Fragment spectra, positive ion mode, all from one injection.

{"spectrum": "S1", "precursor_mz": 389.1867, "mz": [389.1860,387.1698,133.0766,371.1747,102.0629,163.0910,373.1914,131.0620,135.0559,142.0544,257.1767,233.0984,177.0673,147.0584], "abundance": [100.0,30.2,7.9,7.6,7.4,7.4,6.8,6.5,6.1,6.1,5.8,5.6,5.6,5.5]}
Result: Tentative composition C24H25N2O3+. This scan alone may not settle the call. Retention time: 3.7 min.

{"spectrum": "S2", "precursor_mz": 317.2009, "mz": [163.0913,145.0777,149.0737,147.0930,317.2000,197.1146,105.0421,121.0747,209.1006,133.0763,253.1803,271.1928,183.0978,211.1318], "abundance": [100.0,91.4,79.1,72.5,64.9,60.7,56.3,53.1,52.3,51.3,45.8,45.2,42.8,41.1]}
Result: Low-mass fragments fit 133.0763 C8H9N2+. Retention time: 3.7 min.

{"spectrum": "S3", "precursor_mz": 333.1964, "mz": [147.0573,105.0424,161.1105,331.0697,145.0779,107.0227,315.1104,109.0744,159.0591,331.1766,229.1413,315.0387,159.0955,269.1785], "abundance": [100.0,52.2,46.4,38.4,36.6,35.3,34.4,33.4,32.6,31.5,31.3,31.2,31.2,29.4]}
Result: Not annotated. Retention time: 3.8 min.

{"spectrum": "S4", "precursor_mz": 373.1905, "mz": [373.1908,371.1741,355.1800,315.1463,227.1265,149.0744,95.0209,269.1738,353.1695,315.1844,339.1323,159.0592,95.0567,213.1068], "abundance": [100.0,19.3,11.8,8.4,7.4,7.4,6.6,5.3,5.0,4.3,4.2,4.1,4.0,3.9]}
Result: Neutral losses: H2O to 355.1800. Retention time: 3.8 min.

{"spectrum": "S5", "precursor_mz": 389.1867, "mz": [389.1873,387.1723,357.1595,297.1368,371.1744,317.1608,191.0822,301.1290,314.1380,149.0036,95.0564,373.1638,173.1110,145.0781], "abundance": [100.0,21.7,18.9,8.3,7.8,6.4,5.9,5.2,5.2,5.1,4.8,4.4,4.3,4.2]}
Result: Likely formula C24H24N2O3 ([M+H]+, ion C24H25N2O3+). Retention time: 3.8 min.

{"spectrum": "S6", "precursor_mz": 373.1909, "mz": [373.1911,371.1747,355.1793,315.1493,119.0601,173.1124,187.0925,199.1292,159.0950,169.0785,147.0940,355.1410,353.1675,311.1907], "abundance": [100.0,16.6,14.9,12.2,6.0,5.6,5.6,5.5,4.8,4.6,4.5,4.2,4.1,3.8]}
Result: Neutral losses: H2O to 355.1793. Low-mass fragments fit 119.0601 C7H7N2+. Formula candidates: C16H29N4O4S+ (51% of fragment height). Retention time: 3.8 min.

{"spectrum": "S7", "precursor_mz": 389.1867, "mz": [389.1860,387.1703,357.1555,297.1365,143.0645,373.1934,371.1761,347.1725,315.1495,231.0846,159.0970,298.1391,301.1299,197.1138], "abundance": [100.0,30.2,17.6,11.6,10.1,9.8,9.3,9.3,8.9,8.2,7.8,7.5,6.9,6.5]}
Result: Tentative composition C24H25N2O3+. Retention time: 3.8 min.

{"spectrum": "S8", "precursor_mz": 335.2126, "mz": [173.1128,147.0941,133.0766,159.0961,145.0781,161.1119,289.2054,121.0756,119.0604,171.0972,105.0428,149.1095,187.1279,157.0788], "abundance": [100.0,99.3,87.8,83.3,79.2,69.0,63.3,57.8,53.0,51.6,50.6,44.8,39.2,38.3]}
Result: Neutral losses: CH2O2 to 289.2054. Low-mass fragments fit 121.0756 C7H9N2+, 119.0604 C7H7N2+. Retention time: 3.8 min.

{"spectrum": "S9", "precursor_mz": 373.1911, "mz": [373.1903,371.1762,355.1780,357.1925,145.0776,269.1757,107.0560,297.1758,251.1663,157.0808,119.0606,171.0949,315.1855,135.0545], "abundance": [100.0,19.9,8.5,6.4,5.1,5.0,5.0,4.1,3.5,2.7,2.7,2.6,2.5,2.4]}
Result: Low-mass fragments fit 119.0606 C7H7N2+. Retention time: 3.8 min.

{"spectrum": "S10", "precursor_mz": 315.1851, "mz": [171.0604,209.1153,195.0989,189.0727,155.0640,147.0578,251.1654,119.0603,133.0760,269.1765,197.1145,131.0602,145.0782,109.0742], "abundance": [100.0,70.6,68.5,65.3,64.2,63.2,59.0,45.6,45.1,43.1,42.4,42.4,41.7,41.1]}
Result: Low-mass fragments fit 133.0760 C8H9N2+, 131.0602 C8H7N2+, 119.0603 C7H7N2+. Retention time: 3.9 min.

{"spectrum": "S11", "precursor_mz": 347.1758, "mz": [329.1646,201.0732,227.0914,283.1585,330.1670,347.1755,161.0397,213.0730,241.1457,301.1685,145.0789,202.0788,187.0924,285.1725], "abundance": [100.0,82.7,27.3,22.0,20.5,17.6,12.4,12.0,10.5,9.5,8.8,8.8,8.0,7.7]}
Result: Neutral losses: H2O to 329.1646, CH2O2 + H2O to 283.1585. Retention time: 3.9 min.

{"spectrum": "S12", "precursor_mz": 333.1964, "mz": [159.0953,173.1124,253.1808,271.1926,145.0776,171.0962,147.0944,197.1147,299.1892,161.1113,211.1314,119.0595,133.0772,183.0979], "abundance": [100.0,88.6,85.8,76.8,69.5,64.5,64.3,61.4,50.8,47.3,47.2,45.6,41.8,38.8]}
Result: Tentative composition C22H25N2O+. This ion alone may not settle the call. Much of the strong signal is not assigned to this ion. Retention time: 3.9 min.

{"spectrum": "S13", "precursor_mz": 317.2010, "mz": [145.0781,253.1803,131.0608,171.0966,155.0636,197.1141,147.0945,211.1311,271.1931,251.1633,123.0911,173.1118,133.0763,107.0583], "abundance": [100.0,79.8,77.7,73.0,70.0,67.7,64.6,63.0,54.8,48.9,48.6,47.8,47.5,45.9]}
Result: Low-mass fragments fit 133.0763 C8H9N2+, 131.0608 C8H7N2+. Retention time: 3.9 min.

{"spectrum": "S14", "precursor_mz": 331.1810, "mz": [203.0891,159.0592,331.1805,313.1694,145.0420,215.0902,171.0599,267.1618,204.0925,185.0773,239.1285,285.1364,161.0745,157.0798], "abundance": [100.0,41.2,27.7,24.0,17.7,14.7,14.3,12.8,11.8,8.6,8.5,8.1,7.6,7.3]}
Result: Neutral losses: H2O to 313.1694. Retention time: 4.0 min.

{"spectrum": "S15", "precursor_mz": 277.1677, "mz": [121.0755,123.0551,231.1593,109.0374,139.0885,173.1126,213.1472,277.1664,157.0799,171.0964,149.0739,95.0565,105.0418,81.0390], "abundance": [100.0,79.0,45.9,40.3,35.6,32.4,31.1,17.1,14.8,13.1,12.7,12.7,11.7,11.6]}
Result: Low-mass fragments fit 123.0551 C6H7N2O+. Retention time: 4.0 min.

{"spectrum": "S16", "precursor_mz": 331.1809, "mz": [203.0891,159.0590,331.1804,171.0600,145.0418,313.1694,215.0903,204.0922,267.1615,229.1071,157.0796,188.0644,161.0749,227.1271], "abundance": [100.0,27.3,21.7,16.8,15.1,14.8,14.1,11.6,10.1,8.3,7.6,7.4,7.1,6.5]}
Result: Neutral losses: H2O to 313.1694. Formula candidates: C14H27N4O3S+ (50% of fragment height). Retention time: 4.0 min.

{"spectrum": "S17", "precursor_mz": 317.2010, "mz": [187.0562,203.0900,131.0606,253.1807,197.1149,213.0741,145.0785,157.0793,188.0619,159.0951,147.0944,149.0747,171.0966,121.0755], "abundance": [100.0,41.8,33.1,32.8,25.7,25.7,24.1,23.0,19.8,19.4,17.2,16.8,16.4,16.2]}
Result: Low-mass fragments fit 131.0606 C8H7N2+. Retention time: 4.0 min.

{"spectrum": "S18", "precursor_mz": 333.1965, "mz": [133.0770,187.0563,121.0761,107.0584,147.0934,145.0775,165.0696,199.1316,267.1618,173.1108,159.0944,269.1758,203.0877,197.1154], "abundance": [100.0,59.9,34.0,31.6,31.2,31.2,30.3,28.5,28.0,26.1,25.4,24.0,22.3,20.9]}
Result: Tentative composition C22H25N2O+. This ion alone may not settle the call. Much of the strong signal is not assigned to this ion. Retention time: 4.1 min.

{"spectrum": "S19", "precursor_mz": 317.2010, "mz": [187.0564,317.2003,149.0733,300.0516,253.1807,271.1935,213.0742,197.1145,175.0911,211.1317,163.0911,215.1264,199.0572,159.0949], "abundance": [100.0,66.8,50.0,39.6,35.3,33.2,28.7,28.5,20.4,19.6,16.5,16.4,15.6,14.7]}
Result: Not annotated. Retention time: 4.1 min.

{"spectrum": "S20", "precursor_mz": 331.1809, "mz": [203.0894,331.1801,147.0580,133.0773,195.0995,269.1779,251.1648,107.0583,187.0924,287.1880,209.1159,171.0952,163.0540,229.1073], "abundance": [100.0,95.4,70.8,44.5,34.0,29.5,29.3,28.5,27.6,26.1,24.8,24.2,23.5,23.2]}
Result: Not annotated. Retention time: 4.1 min.

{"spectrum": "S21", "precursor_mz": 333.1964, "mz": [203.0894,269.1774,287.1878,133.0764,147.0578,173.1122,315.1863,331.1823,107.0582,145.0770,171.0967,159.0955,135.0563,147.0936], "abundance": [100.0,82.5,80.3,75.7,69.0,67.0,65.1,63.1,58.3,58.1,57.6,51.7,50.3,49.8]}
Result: Tentative composition C22H25N2O+. This ion alone may not settle the call. Much of the strong signal is not assigned to this ion. Retention time: 4.2 min.

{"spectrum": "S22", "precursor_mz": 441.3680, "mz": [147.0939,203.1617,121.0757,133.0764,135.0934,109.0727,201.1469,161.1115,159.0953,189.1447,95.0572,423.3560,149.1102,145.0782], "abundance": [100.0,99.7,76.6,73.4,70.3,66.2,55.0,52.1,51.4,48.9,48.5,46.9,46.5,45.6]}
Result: Neutral losses: H2O to 423.3560. Low-mass fragments fit 133.0764 C8H9N2+, 121.0757 C7H9N2+. Retention time: 4.2 min.

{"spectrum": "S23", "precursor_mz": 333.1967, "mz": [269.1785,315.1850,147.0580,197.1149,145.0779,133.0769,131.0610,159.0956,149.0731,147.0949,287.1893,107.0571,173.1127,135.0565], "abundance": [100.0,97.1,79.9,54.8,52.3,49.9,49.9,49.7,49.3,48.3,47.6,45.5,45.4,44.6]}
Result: Tentative composition C22H25N2O+. This ion alone may not settle the call. Much of the strong signal is not assigned to this ion. Retention time: 4.2 min.

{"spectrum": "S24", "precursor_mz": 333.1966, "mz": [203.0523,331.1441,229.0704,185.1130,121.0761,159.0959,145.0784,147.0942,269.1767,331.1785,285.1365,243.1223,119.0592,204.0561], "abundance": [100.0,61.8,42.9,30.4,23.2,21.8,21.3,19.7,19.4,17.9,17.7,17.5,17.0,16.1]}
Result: Tentative composition C22H25N2O+. This ion alone may not settle the call. Much of the strong signal is not assigned to this ion. Retention time: 4.3 min.

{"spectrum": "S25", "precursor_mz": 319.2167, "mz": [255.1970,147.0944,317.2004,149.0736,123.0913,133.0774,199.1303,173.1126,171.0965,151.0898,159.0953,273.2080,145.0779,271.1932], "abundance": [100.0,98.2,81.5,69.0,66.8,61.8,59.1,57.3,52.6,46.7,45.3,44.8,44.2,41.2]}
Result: Low-mass fragments fit 123.0913 C7H11N2+. Retention time: 4.3 min.

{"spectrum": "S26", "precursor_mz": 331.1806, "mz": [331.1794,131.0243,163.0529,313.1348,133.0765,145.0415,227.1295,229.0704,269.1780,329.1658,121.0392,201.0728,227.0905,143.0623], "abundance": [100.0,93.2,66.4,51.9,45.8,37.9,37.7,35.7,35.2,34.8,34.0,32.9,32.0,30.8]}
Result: Low-mass fragments fit 133.0765 C8H9N2+, 121.0392 C6H5N2O+. Retention time: 4.3 min.

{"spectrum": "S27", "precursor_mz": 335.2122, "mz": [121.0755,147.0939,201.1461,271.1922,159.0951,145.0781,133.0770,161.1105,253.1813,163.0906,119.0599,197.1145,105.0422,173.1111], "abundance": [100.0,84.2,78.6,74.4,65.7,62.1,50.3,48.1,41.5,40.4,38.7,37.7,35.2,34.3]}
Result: Low-mass fragments fit 119.0599 C7H7N2+. Retention time: 4.3 min.

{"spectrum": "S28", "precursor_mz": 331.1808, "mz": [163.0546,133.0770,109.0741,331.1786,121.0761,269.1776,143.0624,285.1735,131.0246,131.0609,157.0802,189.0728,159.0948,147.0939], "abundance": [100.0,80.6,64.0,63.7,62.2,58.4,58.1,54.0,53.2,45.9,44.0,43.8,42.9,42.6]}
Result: Low-mass fragments fit 163.0546 C13H7+, 121.0761 C7H9N2+. Retention time: 4.3 min.

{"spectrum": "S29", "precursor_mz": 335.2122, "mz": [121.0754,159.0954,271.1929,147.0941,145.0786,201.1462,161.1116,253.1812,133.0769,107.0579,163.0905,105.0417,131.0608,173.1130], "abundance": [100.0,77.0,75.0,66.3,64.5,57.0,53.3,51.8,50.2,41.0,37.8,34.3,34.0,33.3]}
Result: Low-mass fragments fit 131.0608 C8H7N2+. Retention time: 4.4 min.

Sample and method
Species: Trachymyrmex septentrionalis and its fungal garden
Mass spectrometer: impact HD
Extract: dichloromethane:methanol 2:1
Material: fungus garden
Latitude and longitude as deposited: 39.78 N, 74.63 W
Study: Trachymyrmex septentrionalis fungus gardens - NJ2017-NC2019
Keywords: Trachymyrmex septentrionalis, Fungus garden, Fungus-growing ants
